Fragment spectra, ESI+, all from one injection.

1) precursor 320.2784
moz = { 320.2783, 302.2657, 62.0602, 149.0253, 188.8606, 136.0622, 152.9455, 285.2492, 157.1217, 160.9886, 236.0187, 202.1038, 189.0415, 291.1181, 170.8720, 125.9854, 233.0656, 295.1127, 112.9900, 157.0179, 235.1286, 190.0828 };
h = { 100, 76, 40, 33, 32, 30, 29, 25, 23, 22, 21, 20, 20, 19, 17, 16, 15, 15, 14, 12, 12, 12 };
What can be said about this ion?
Fragments with one fitting formula: 62.0602 C2H8NO+. tR 11.0 min.

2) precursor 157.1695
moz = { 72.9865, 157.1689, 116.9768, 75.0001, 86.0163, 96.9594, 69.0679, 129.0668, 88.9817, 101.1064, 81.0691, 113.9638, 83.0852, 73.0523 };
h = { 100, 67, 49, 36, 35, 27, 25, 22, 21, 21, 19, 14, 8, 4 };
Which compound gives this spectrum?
Precursor loses C4H8 to 101.1064. Fragments with one fitting formula: 101.1064 C5H13N2+, 83.0852 C6H11+. tR 11.3 min.

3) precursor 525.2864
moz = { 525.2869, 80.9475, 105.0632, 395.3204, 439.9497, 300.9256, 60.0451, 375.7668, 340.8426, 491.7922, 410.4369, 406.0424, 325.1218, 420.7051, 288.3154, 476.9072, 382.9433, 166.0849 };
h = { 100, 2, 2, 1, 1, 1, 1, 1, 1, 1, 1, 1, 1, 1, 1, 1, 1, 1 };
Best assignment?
Ion formula probably C22H46NaO12+. This ion alone may not settle the call. tR 11.3 min.

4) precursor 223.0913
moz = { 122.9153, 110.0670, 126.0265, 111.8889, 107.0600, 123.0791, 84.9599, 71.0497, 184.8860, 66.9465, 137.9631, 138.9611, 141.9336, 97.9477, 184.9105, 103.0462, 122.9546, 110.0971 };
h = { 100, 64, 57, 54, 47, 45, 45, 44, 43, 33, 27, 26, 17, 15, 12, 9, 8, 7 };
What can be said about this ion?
Fragments with one fitting formula: 110.0971 C7H12N+, 107.0600 C6H7N2+, 71.0497 C4H7O+. tR 11.5 min.

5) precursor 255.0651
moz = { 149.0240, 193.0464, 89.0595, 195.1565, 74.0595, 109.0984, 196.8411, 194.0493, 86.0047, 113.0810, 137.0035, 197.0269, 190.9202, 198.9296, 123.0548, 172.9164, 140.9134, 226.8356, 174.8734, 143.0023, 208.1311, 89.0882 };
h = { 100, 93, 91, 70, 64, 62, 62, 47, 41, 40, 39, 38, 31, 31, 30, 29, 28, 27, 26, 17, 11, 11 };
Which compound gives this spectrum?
Ion formula probably C15H11O4+. Much of the strong signal is not assigned to this ion. tR 11.5 min.

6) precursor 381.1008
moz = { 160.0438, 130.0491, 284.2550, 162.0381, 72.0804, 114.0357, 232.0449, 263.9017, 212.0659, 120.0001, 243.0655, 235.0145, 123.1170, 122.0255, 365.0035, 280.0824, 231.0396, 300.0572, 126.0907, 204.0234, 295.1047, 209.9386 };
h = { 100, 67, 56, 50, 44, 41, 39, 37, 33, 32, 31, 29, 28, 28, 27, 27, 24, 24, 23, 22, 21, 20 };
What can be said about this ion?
Fragments with one fitting formula: 130.0491 C5H8NO3+, 123.1170 C9H15+, 72.0804 C4H10N+. tR 11.6 min.

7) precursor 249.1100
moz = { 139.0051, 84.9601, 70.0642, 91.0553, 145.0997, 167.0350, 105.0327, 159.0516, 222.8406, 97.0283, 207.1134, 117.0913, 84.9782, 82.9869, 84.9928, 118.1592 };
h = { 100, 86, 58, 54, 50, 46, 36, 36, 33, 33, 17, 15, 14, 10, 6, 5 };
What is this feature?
Fragments with one fitting formula: 117.0913 C6H13O2+, 70.0642 C4H8N+. Often a marker: 70.0642 (proline immonium); isomers are possible. tR 12.2 min.

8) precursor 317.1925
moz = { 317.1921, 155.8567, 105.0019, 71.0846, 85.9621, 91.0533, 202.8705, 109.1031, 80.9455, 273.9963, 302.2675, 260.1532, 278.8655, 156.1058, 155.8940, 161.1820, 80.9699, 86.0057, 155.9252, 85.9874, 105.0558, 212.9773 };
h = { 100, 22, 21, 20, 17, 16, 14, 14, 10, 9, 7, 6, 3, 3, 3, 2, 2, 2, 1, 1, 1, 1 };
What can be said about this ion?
Fragments with one fitting formula: 91.0533 C7H7+, 71.0846 C5H11+. Often a marker: 91.0533 (benzyl or tropylium); isomers are possible. tR 12.5 min.

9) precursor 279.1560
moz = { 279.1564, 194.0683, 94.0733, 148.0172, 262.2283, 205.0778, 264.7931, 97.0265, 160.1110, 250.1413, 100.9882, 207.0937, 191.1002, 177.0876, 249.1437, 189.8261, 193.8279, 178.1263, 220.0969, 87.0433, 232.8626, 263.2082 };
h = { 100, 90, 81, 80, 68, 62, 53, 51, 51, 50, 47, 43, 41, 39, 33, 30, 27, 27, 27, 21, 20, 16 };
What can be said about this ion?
Fragments with one fitting formula: 160.1110 C11H14N+, 87.0433 C4H7O2+. tR 12.6 min.

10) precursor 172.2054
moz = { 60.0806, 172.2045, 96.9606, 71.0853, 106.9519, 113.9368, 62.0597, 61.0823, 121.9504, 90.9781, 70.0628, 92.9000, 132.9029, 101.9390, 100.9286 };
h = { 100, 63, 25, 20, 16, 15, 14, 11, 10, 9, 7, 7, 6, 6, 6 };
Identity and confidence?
Ion C11H26N+, likely [M+H]+ of C11H25N; structure open. This scan alone may not settle the call. tR 12.7 min.
Fragment ions: m/z 172.2045 C11H26N+ precursor; m/z 71.0853 C5H11+; m/z 60.0806 C3H10N+
Candidates, with the chance of each: Iproheptine, CC(C)CCCC(C)NC(C)C as [M+H]+ (40%); octyltrimethylammonium ion, CCCCCCCC[N+](C)(C)C as [M]+ (5%); none of these (55%)

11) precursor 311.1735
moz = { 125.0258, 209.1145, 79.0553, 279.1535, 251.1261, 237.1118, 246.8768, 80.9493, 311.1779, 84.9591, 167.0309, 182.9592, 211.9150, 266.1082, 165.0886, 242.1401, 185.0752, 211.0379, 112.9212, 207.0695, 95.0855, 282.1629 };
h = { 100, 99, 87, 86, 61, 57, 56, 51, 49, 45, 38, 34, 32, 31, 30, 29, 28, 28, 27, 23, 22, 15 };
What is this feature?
Fragments with one fitting formula: 95.0855 C7H11+. tR 12.8 min.

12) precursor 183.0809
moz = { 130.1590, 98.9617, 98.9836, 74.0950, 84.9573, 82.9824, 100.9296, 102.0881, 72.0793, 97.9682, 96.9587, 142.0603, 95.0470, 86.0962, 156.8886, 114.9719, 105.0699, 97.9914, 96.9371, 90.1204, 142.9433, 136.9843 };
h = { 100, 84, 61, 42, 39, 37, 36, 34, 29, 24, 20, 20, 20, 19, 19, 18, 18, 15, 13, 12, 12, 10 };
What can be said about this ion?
Fragments with one fitting formula: 105.0699 C8H9+, 86.0962 C5H12N+. Often a marker: 86.0962 (leucine or isoleucine immonium); isomers are possible. tR 12.9 min.

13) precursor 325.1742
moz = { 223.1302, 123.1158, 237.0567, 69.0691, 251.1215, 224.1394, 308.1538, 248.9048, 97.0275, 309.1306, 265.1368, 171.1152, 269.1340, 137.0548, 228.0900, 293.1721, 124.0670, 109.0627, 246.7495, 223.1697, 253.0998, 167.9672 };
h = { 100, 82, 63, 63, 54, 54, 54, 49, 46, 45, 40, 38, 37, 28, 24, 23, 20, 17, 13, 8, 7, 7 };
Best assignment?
Fragments with one fitting formula: 123.1158 C9H15+, 69.0691 C5H9+. tR 13.0 min.

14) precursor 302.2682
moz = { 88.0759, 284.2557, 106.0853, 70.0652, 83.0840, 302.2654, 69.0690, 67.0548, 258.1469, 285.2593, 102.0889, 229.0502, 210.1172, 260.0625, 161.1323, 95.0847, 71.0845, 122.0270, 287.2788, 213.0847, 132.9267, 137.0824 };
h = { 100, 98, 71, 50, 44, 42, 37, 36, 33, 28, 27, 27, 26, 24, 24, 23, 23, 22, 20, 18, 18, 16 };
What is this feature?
Ion formula C17H36NO3+; adduct and structure open. tR 13.7 min.

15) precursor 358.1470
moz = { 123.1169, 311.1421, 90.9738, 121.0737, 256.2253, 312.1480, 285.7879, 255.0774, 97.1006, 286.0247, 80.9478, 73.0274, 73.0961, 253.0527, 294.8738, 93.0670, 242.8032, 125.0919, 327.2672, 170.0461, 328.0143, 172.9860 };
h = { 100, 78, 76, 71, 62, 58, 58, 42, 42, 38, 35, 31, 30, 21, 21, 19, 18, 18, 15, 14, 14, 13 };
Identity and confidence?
Fragments with one fitting formula: 123.1169 C9H15+, 97.1006 C7H13+, 73.0274 C3H5O2+. tR 13.8 min.

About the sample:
Organism: Homo sapiens
Mass spectrometer: 6540 Q-TOF LC/MS
Treatment: anti-CD3/CD28 antibodies
Material: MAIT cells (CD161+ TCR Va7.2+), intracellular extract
Time: 16 h
Study: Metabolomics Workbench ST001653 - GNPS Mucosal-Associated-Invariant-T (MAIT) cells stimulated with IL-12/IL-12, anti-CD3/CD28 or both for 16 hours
